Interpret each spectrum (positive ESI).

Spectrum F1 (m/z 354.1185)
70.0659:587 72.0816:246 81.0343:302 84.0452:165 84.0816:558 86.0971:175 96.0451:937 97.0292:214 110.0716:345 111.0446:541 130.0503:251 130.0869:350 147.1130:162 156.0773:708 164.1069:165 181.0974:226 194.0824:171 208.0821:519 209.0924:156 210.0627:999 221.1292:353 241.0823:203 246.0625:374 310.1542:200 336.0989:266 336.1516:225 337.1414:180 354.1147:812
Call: By mass alone: 156.0773 C6H10N3O2+, 147.1130 C6H15N2O2+, 130.0869 C6H12NO2+, 130.0503 C5H8NO3+, 111.0446 C6H7O2+, 110.0716 C5H8N3+, 97.0292 C5H5O2+, 96.0451 C5H6NO+, 86.0971 C5H12N+, 84.0816 C5H10N+, 84.0452 C4H6NO+, 81.0343 C5H5O+, 70.0659 C4H8N+. No formula scored well. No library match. Eluted at 301 s.

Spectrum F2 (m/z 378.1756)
69.0341:69[C4H5O+] 70.0660:215[C4H8N+] 72.0816:198[C4H10N+] 73.0292:71[C3H5O2+] 81.0344:102[C5H5O+] 84.0452:86[C4H6NO+] 84.0814:88[C5H10N+] 85.0291:83[C4H5O2+] 86.0972:97[C5H12N+] 97.0291:104[C5H5O2+] 102.0558:79[C4H8NO2+] 110.0719:128 116.0709:87[C5H10NO2+] 130.0506:74[C5H8NO3+] 132.0660:453[C5H10NO3+] 150.0545:71 196.1328:63 216.0863:62 231.1350:278 234.0983:76[C9H16NO6+ loss of C7H12O3] 246.0712:65 258.1331:64 312.1660:105[C12H26NO8+ loss of C4H2O] 314.1610:595[C15H24NO6+ loss of CH2O2 + H2O] 332.1706:66 342.1556:999[C16H24NO7+ loss of 2 H2O] 360.1606:425 378.1719:486
Call: Best ion formula, uncertain: C16H28NO9+. Eluted at 301 s.

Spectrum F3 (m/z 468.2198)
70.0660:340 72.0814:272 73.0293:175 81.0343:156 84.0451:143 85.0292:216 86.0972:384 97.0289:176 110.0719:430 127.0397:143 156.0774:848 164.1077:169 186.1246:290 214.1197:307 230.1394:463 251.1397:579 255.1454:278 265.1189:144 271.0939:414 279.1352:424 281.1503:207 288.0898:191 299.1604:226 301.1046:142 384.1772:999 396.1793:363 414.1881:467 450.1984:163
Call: By mass alone: 164.1077 C10H14NO+, 156.0774 C6H10N3O2+, 127.0397 C6H7O3+, 110.0719 C5H8N3+, 97.0289 C5H5O2+, 86.0972 C5H12N+, 85.0292 C4H5O2+, 84.0451 C4H6NO+, 81.0343 C5H5O+, 72.0814 C4H10N+. No formula scored well. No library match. Eluted at 301 s.

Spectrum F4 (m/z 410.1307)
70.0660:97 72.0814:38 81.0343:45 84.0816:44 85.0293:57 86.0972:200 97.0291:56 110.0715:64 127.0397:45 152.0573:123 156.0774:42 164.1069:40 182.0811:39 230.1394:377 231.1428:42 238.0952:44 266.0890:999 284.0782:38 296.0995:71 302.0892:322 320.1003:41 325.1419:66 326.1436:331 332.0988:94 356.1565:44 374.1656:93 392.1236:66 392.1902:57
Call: By mass alone: 110.0715 C5H8N3+, 97.0291 C5H5O2+, 86.0972 C5H12N+, 70.0660 C4H8N+. No formula scored well. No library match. Eluted at 301 s.

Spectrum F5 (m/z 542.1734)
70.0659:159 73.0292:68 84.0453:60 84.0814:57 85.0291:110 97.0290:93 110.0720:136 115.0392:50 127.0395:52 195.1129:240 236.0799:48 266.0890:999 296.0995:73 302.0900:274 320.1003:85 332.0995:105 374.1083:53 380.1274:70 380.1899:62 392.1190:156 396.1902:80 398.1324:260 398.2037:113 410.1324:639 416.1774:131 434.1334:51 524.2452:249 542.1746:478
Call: Mass differences fit C5H8O4 to 410.1324. By mass alone: 127.0395 C6H7O3+, 115.0392 C5H7O3+, 110.0720 C5H8N3+, 97.0290 C5H5O2+, 85.0291 C4H5O2+, 84.0814 C5H10N+, 73.0292 C3H5O2+, 70.0659 C4H8N+. No formula scored well. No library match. Eluted at 302 s.

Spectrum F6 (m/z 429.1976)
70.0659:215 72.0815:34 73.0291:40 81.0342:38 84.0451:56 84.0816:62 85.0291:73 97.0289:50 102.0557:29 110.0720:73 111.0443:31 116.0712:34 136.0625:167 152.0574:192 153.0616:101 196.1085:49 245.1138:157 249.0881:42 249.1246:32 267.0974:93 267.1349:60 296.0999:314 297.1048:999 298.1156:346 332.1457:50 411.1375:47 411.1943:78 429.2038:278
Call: By mass alone: 136.0625 C5H6N5+, 110.0720 C5H8N3+, 85.0291 C4H5O2+, 84.0816 C5H10N+, 84.0451 C4H6NO+, 70.0659 C4H8N+. No formula scored well. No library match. Eluted at 302 s.

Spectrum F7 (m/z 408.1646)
57.0344:30[C3H5O+] 70.0659:23[C4H8N+] 73.0292:63[C3H5O2+] 85.0292:25[C4H5O2+] 86.0972:77[C5H12N+] 97.0290:23[C5H5O2+] 110.0719:20 127.0397:22[C6H7O3+] 132.1024:57[C6H14NO2+] 144.1024:43[C7H14NO2+] 210.1132:48[C11H16NO3+ loss of C9H10O5] 212.1288:21[C11H18NO3+ loss of C9H8O5] 230.1396:127[C11H20NO4+ loss of C9H6O4] 246.1149:53 248.1496:40 258.1342:170[C12H20NO5+ loss of C8H6O3] 270.1347:28[C13H20NO5+ loss of C7H6O3] 276.1452:306[C12H22NO6+ loss of C8H4O2] 318.1347:47[C17H20NO5+ loss of C3H6O3] 325.1403:74 326.1617:21[C16H24NO6+ loss of C4H2O2] 344.1712:178 347.1365:25 354.1559:31[C17H24NO7+ loss of C3H2O] 362.1818:40 372.1668:160 390.1798:98 408.1673:999[C20H26NO8+ (precursor)]
Call: Best ion formula, uncertain: C20H26NO8+. Eluted at 302 s.

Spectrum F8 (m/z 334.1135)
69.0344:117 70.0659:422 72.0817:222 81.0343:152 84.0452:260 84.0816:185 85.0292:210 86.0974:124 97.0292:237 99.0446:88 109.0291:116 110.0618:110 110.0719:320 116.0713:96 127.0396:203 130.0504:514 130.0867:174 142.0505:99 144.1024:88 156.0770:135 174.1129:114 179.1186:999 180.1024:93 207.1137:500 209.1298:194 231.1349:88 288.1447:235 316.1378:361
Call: By mass alone: 174.1129 C8H16NO3+, 156.0770 C6H10N3O2+, 144.1024 C7H14NO2+, 142.0505 C6H8NO3+, 130.0867 C6H12NO2+, 130.0504 C5H8NO3+, 127.0396 C6H7O3+, 116.0713 C5H10NO2+, 110.0719 C5H8N3+, 109.0291 C6H5O2+, 99.0446 C5H7O2+, 97.0292 C5H5O2+, 85.0292 C4H5O2+, 84.0816 C5H10N+, 84.0452 C4H6NO+, 81.0343 C5H5O+, 70.0659 C4H8N+. No formula scored well. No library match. Eluted at 302 s.

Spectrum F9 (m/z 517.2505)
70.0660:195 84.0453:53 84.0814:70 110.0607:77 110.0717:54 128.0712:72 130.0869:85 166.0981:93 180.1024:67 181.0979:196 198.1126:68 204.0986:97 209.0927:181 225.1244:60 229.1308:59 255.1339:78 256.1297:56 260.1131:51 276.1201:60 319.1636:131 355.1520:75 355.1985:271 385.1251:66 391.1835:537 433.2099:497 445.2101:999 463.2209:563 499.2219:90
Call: Mass differences fit 3 H2O to 463.2209, C6H10O5 to 355.1985. By mass alone: 166.0981 C8H12N3O+, 130.0869 C6H12NO2+, 128.0712 C6H10NO2+, 110.0717 C5H8N3+, 110.0607 C6H8NO+, 84.0814 C5H10N+, 84.0453 C4H6NO+. Ranked ion formulas (unconfirmed): C22H37N4O10+, score 0.09. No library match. Eluted at 302 s.

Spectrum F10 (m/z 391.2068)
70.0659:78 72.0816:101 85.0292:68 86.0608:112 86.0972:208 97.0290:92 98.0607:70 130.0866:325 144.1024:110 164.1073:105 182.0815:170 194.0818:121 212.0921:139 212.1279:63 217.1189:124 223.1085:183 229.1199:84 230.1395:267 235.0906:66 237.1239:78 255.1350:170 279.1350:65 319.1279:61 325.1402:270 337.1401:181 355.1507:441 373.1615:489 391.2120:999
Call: By mass alone: 164.1073 C10H14NO+, 144.1024 C7H14NO2+, 130.0866 C6H12NO2+, 98.0607 C5H8NO+, 97.0290 C5H5O2+, 86.0972 C5H12N+, 86.0608 C4H8NO+, 85.0292 C4H5O2+, 72.0816 C4H10N+, 70.0659 C4H8N+. No formula scored well. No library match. Eluted at 302 s.

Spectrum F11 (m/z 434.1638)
70.0659:333[C4H8N+] 72.0816:134[C4H10N+] 81.0343:111[C5H5O+] 84.0452:138[C4H6NO+] 84.0813:123[C5H10N+] 85.0292:121[C4H5O2+] 97.0290:114[C5H5O2+] 102.0557:129[C4H8NO2+] 110.0711:147[C5H8N3+] 111.0443:110[C6H7O2+] 127.0398:110[C6H7O3+] 130.0867:171[C6H12NO2+] 166.0500:237[C8H8NO3+] 169.1329:106 170.0820:152[C8H12NO3+] 197.1274:104[C8H18N2NaO2+] 214.1081:175 232.1185:340 253.1172:137[C10H18N2NaO4+ loss of C7H7N3O3] 272.1137:173 295.1670:136[C15H23N2O4+ loss of C2H2N3NaO3] 302.1243:172 350.1733:734[C17H24N3O5+ loss of HN2NaO2] 362.1732:136 380.1855:228 398.1954:999 416.1521:341 434.1659:952[C17H25N5NaO7+ (precursor)]
Call: Best ion formula, uncertain: C17H25N5NaO7+. This ion alone may not settle the call. Eluted at 302 s.

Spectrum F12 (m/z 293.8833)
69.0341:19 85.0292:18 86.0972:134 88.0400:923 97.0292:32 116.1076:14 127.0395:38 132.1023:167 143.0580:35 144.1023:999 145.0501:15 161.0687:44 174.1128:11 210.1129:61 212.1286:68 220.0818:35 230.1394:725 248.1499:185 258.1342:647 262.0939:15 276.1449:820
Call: By mass alone: 88.0400 C3H6NO2+, 86.0972 C5H12N+. No formula scored well. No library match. Eluted at 302 s.

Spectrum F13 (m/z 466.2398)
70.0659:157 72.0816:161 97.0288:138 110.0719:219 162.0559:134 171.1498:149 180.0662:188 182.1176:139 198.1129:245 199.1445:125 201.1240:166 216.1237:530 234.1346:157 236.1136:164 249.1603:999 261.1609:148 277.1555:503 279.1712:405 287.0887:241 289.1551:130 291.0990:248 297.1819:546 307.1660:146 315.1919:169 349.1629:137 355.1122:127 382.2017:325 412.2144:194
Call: By mass alone: 171.1498 C9H19N2O+, 110.0719 C5H8N3+, 97.0288 C5H5O2+, 72.0816 C4H10N+, 70.0659 C4H8N+. No formula scored well. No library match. Eluted at 302 s.

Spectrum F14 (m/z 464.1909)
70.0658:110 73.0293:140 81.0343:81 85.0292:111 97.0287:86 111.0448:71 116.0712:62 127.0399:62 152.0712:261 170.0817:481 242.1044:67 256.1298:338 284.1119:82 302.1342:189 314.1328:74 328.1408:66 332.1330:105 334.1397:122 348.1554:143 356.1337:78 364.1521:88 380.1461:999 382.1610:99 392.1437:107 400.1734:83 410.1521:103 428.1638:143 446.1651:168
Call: By mass alone: 170.0817 C8H12NO3+, 152.0712 C8H10NO2+, 127.0399 C6H7O3+, 116.0712 C5H10NO2+, 111.0448 C6H7O2+, 97.0287 C5H5O2+, 85.0292 C4H5O2+, 81.0343 C5H5O+, 70.0658 C4H8N+. No formula scored well. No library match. Eluted at 302 s.

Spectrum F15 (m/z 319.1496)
70.0659:417[C4H8N+] 72.0816:420[C4H10N+] 74.0610:116[C3H8NO+] 81.0343:95[C5H5O+] 84.0450:104[C4H6NO+] 84.0814:121[C5H10N+] 86.0972:305[C5H12N+] 97.0290:98[C5H5O2+] 110.0719:125 111.0445:115[C6H7O2+] 112.1128:80[C7H14N+] 116.0711:141[C5H10NO2+] 120.0659:77[C4H10NO3+ loss of C9H13NO4] 128.1076:113[C7H14NO+ loss of C6H9NO6] 130.0504:128[C5H8NO3+ loss of C8H15NO4] 144.1020:93[C7H14NO2+ loss of C6H9NO5] 158.1181:999[C8H16NO2+ loss of C5H7NO5] 173.1290:315[C8H17N2O2+ loss of C5H6O5] 179.0699:101 185.0924:158[C8H13N2O3+ loss of C5H10O4] 187.1445:463[C9H19N2O2+ loss of C4H4O5] 201.1237:141[C9H17N2O3+ loss of C4H6O4] 203.1025:117 204.0984:531 206.0854:74 221.1142:151[C8H17N2O5+ loss of C5H6O2] 273.1486:79 301.1503:164
Call: Best ion formula, uncertain: C13H23N2O7+. Eluted at 302 s.

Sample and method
Source given for the study: cereal vinegar sediment (food)
Instrument: Q Exactive HF-X
Preparation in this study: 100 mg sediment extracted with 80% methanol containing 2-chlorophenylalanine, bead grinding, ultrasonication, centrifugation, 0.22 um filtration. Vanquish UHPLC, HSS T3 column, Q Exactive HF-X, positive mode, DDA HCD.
Method: positive mode, HSS T3, Q Exactive HF-X
Extract: 80% methanol
Material: cereal vinegar sediment
Study: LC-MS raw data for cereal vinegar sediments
